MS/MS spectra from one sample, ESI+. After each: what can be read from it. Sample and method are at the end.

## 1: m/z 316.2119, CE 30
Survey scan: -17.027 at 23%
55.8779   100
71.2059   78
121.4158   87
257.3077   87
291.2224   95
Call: Tentative composition C16H30NO5+. A better scan would help confirm this. Much of the strong signal is not assigned to this ion. tR 519 s.

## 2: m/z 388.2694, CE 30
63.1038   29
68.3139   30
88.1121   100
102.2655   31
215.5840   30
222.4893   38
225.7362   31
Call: Tentative composition C20H38NO6+. A better scan would help confirm this. Much of the strong signal is not assigned to this ion. The spectrum may be mixed. tR 519 s.

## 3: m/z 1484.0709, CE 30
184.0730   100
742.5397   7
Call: Tentative composition C82H153N2O16P2+. tR 519 s.
Peak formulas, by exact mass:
184.0730 = C5H15NO4P+

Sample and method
Instrument: Thermo Orbitrap ID-X Tribrid
Run details: run type: pooled QC; method: positive mode lipidomics, C18; chromatography: Reversed phase; Thermo Accucore Vanquish C18+ UHPLC (100 x 2.1mm, 1.5um); material: Worms
Project: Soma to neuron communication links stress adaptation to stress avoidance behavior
